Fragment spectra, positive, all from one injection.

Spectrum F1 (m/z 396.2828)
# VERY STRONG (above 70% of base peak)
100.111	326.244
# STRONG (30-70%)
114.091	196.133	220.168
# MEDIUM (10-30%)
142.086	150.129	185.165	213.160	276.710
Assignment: Fragments with one fitting formula: 100.111 C6H14N+. Candidate ion formulas, none certain: C21H38N3O4+ 0.39. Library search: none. RT = 8.8 min

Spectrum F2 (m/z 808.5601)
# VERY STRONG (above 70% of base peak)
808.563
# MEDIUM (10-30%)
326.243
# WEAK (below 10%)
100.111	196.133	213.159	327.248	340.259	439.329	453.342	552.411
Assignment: Likely formula C43H75N7O6 ([M+Na]+, ion C43H75N7NaO6+). This ion alone may not settle the call. RT = 8.5 min.
Annotated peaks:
- 808.563: precursor
- 196.133: C11H18NO2+
- 100.111: C6H14N+

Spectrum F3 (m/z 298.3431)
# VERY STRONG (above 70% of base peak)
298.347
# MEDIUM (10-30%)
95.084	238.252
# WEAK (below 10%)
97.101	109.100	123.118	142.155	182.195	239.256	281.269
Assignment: Fragments with one fitting formula: 97.101 C7H13+. No formula scored well. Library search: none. RT = 10.8 min

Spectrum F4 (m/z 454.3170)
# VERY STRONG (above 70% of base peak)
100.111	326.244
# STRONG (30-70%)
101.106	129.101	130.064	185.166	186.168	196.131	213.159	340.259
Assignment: Fragments with one fitting formula: 101.106 C5H13N2+, 100.111 C6H14N+. No formula scored well. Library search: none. RT = 8.7 min

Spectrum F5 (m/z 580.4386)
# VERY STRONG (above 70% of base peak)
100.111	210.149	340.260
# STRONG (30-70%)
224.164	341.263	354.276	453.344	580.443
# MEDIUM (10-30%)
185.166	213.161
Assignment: Fragments with one fitting formula: 100.111 C6H14N+. No formula scored well. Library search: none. RT = 9.0 min

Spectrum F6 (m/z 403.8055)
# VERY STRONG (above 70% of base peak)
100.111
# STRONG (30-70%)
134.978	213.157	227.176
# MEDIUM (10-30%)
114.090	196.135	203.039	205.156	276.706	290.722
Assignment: Fragments with one fitting formula: 100.111 C6H14N+. No formula scored well. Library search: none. RT = 9.4 min

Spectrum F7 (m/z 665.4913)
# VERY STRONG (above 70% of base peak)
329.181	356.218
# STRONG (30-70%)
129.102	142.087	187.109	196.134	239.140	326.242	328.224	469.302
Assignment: No formula scored well. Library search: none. RT = 8.6 min

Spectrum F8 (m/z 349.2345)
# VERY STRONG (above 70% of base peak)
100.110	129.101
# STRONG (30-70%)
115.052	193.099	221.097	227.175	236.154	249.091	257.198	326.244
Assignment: Fragments with one fitting formula: 100.110 C6H14N+. No formula scored well. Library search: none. RT = 8.6 min

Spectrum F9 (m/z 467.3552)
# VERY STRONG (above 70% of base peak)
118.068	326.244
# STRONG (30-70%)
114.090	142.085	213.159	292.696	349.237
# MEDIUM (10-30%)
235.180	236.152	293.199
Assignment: No formula scored well. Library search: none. RT = 9.0 min

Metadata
Species: Photorhabdus or Xenorhabdus
Instrument: impact
Study design: A screen of 114 Photorhabdus and Xenorhabdus strains from Thailand, each extracted with methanol after growth in two different media. The aim is to profile the secondary metabolites of the strains.
Preparation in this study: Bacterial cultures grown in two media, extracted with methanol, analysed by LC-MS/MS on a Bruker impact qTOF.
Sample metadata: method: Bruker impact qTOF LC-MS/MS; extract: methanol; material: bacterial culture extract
Project: PhotoXeno Thai screen
MassIVE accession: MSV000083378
